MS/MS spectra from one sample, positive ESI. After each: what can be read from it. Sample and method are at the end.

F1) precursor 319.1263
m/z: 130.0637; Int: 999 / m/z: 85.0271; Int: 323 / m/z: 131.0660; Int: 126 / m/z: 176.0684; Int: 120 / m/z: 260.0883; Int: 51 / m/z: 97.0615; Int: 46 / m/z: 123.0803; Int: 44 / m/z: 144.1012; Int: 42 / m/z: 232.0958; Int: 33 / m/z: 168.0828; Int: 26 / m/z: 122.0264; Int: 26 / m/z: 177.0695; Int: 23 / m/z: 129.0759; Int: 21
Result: Small ions: 130.0637 C9H8N+, 85.0271 C4H5O2+. Commonly read as 130.0637 (indole methylene), though other structures fit. It comes off at 2.7 min.

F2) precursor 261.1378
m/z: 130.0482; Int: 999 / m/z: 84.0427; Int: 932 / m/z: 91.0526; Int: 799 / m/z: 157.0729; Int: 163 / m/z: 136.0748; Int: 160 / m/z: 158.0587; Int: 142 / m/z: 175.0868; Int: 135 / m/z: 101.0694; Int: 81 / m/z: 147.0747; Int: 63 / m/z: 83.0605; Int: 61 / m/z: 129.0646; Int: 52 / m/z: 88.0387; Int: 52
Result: Small ions: 129.0646 C5H9N2O2+, 101.0694 C4H9N2O+, 91.0526 C7H7+, 88.0387 C3H6NO2+. Commonly read as 91.0526 (benzyl or tropylium), though other structures fit. It comes off at 1.6 min.

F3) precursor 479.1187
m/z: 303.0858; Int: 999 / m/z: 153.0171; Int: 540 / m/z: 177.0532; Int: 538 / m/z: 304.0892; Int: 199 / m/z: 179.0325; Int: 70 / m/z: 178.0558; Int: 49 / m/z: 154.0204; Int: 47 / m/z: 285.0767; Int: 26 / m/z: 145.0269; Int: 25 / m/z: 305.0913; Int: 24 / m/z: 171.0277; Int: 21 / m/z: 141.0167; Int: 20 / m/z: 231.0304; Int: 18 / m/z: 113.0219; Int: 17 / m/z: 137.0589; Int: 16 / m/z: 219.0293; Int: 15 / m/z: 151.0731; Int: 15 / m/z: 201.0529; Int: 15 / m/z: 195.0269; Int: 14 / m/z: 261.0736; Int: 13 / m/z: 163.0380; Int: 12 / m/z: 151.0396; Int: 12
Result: The ion is C22H23O12+. It comes off at 3.7 min.

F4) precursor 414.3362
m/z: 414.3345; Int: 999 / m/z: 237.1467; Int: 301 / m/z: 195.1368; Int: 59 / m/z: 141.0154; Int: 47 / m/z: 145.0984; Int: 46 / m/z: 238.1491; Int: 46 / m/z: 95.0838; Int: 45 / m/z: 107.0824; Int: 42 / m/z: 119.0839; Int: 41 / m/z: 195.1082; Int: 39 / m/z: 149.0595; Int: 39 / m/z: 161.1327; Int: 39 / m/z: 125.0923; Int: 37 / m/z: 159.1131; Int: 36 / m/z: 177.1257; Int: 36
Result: Ion formula probably C27H44NO2+. A better scan would help confirm this. It comes off at 4.5 min.

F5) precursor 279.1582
m/z: 165.0898; Int: 999 = C10H13O2+ (loss of C6H10O2) / m/z: 110.0695; Int: 336 / m/z: 156.0746; Int: 145 / m/z: 166.0921; Int: 123 / m/z: 137.0928; Int: 104 / m/z: 109.1000; Int: 57 = C8H13+ (loss of C8H10O4) / m/z: 131.0468; Int: 54 / m/z: 103.0538; Int: 47 = C8H7+ (loss of C8H16O4) / m/z: 149.0235; Int: 41 / m/z: 122.0701; Int: 38 / m/z: 206.0586; Int: 34 / m/z: 119.0843; Int: 33 / m/z: 236.1195; Int: 32
Result: Likely formula C16H22O4 ([M+H]+, ion C16H23O4+). A better scan would help confirm this. It comes off at 3.4 min.
Possible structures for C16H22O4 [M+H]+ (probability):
  alpha-Cehc, Cc1c(C)c2c(c(C)c1O)CCC(C)(CCC(=O)O)O2 (0.26)
  alpha-tocopheronolactone, Cc1c(C)c(O)c(CCC2(C)CCC(=O)O2)c(C)c1O (0.09)
  COC(=O)CCC1CCc2c(C)c(O)c(C)c(C)c2O1 (0.07)
  CC(=O)OCC1(C)CCc2c(C)c(O)c(C)c(C)c2O1 (0.06)
  not listed (0.52)

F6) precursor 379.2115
m/z: 197.0798; Int: 999 = C10H13O4+ (loss of C11H18O2) / m/z: 320.1057; Int: 172 / m/z: 198.0811; Int: 126 / m/z: 151.0741; Int: 102 = C9H11O2+ / m/z: 154.0611; Int: 93 / m/z: 182.0579; Int: 72 / m/z: 135.1158; Int: 46 = C10H15+ / m/z: 322.1093; Int: 44 / m/z: 85.0273; Int: 42 = C4H5O2+ / m/z: 121.0614; Int: 40
Result: [M+H]+ of C21H30O6; best candidate, uncertain: CCCCCCCCCC(=CC1=C(C)C(=O)C(OC)=C(OC)C1=O)C(=O)O. Class: Prenol lipids. It comes off at 4.6 min.
Possible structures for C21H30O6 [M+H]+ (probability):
  CCCCCCCCCC(=CC1=C(C)C(=O)C(OC)=C(OC)C1=O)C(=O)O (0.52)
  not listed (0.48)

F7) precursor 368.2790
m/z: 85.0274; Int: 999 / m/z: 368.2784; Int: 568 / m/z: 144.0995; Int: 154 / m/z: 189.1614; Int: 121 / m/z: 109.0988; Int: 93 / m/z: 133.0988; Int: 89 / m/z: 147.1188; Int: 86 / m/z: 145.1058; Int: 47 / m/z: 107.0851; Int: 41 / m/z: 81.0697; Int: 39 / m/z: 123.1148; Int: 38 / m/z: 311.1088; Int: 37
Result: Tentative formulas, best first: C21H38NO4+ (53% of fragment height). Assuming C21H38NO4+: main product ions: 189.1614 C14H21+, 144.0995 C7H14NO2+, 107.0851 C8H11+, 85.0274 C4H5O2+. It comes off at 5.5 min.

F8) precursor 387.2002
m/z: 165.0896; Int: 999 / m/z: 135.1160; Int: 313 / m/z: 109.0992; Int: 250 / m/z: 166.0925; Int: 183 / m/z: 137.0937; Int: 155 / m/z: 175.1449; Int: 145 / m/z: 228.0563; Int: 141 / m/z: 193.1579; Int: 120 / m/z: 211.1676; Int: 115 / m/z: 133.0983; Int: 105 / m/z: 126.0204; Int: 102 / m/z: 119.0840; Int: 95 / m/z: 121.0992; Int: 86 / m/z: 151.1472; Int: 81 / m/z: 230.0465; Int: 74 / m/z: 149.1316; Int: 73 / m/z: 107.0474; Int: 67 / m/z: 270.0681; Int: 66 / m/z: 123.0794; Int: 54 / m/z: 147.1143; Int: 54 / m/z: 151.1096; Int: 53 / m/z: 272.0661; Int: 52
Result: Mass differences fit C6H8O6 to 211.1676. Small ions: 151.1472 C11H19+, 149.1316 C11H17+, 135.1160 C10H15+, 123.0794 C8H11O+, 121.0992 C9H13+, 119.0840 C9H11+. It comes off at 3.6 min.

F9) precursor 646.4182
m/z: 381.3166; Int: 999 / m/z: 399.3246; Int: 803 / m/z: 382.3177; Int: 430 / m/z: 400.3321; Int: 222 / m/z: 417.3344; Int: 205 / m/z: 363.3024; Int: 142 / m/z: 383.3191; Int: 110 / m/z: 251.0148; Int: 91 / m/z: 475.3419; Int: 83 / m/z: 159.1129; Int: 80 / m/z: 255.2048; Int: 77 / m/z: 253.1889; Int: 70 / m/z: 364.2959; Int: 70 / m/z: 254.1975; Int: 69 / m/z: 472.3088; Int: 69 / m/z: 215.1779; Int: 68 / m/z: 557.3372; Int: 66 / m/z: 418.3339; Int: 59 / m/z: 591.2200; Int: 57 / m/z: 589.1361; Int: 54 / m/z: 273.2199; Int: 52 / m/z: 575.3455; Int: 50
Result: The ion is C33H60NO11+. It comes off at 4.9 min.

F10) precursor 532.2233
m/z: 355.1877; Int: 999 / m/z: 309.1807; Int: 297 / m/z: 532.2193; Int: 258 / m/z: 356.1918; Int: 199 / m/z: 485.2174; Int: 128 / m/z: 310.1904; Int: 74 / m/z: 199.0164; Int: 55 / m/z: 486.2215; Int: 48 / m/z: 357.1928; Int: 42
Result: Tentative formulas, best first: C33H30N3O4+ (93% of fragment height). It comes off at 5.4 min.

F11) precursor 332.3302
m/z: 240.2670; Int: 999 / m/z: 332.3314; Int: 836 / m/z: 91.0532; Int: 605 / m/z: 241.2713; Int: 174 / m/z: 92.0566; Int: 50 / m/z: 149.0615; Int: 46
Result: Tentative formulas, best first: C23H42N+ (68% of fragment height). Assuming C23H42N+: fragment formulas: 240.2670 C16H34N+, 91.0532 C7H7+. It comes off at 7.1 min.

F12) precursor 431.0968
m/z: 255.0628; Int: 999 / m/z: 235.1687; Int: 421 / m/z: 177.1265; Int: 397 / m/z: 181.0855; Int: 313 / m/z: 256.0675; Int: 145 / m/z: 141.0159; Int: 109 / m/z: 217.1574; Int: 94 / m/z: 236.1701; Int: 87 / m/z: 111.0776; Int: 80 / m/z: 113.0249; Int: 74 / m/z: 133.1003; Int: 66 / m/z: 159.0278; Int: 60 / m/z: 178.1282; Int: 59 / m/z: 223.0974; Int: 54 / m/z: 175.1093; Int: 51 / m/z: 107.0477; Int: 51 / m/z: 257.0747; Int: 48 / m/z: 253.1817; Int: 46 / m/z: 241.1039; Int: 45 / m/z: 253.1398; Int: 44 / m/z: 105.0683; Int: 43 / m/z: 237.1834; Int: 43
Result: Ion formula probably C21H19O10+. A better scan would help confirm this. It comes off at 3.2 min.

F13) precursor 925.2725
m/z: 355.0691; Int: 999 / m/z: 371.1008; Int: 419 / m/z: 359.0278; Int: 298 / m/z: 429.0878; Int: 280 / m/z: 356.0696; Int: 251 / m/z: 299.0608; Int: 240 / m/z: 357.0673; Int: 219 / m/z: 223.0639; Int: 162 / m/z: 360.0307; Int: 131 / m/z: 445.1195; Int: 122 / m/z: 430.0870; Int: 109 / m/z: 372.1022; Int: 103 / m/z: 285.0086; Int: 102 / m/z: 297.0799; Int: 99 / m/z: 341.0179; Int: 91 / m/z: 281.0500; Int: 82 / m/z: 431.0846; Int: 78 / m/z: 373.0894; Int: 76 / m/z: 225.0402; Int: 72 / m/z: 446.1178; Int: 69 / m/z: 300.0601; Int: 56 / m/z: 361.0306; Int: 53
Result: Likely siloxane background ion. It comes off at 10.6 min.

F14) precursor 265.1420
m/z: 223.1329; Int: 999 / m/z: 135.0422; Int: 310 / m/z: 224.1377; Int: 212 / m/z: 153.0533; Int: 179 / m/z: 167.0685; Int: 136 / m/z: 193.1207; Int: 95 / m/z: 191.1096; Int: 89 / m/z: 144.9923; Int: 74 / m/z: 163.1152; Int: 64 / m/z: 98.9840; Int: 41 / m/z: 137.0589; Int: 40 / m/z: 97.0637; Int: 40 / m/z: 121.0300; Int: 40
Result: The ion is C15H21O4+. It comes off at 6.1 min.

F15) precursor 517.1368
m/z: 323.0938; Int: 999 / m/z: 306.0665; Int: 920 = C19H13ClNO+ / m/z: 294.0662; Int: 358 = C18H13ClNO+ / m/z: 308.0653; Int: 325 = C15H15ClNO4+ / m/z: 325.0913; Int: 292 = C15H18ClN2O4+ (loss of C10H8O4) / m/z: 324.0963; Int: 228 / m/z: 307.0711; Int: 181 / m/z: 278.0705; Int: 98 = C18H13ClN+ / m/z: 296.0633; Int: 90 / m/z: 326.0949; Int: 60 / m/z: 295.0730; Int: 56 / m/z: 309.0656; Int: 46 = C19H14ClO2+ / m/z: 341.1010; Int: 37 / m/z: 243.1031; Int: 36 / m/z: 299.0912; Int: 34 / m/z: 269.1363; Int: 31 / m/z: 259.0981; Int: 26 / m/z: 280.0865; Int: 26 / m/z: 266.0704; Int: 23 / m/z: 297.0659; Int: 22 / m/z: 343.1037; Int: 21 / m/z: 305.0825; Int: 21
Result: Ion formula probably C25H26ClN2O8+. It comes off at 2.9 min.

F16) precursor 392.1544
m/z: 163.0741; Int: 999 = C10H11O2+ / m/z: 137.0933; Int: 687 / m/z: 181.0842; Int: 367 = C10H13O3+ / m/z: 183.1014; Int: 363 / m/z: 135.0784; Int: 232 = C9H11O+ / m/z: 165.0921; Int: 223 / m/z: 119.0837; Int: 219 = C9H11+ / m/z: 107.0830; Int: 185 / m/z: 201.1084; Int: 168 / m/z: 164.0771; Int: 131 / m/z: 147.0781; Int: 117 = C10H11O+ / m/z: 95.0841; Int: 89 = C7H11+ / m/z: 235.1171; Int: 82 / m/z: 155.1042; Int: 80 = C9H15O2+ / m/z: 153.0932; Int: 76 / m/z: 141.0143; Int: 75 / m/z: 203.1023; Int: 73 / m/z: 85.0253; Int: 68 / m/z: 219.1004; Int: 67 = C13H15O3+ (loss of C3H11NO7) / m/z: 109.0982; Int: 61 / m/z: 120.0828; Int: 59 / m/z: 149.0571; Int: 59
Result: Likely formula C16H22O10 ([M+NH4]+, ion C16H26NO10+). A better scan would help confirm this. It comes off at 3.2 min.
Possible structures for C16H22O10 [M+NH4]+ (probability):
  CC(=CC1C(C(=O)OC2OC(C(=O)O)C(O)C(O)C2O)C1(C)C)C(=O)O (0.11)
  not listed (0.89)

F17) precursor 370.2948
m/z: 85.0267; Int: 999 = C4H5O2+ / m/z: 370.2968; Int: 435 / m/z: 144.0995; Int: 159 = C7H14NO2+ / m/z: 311.2224; Int: 128 / m/z: 191.1790; Int: 94 / m/z: 93.0678; Int: 81 / m/z: 121.0979; Int: 75 / m/z: 135.1174; Int: 67 / m/z: 86.0328; Int: 55 / m/z: 306.2761; Int: 51 = C20H36NO+ (loss of CH2O2 + H2O) / m/z: 209.1873; Int: 50 = C14H25O+ (loss of C7H15NO3)
Result: Likely formula C21H40NO4 ([M]+, ion C21H40NO4+). Class: Fatty Acyls. A better scan would help confirm this. It comes off at 5.9 min.

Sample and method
Species: Homo sapiens
Acquired on: maXis
Sample metadata: material: urine; treatment: shipping simulation
Study: Urine Storage Study 5.16.22
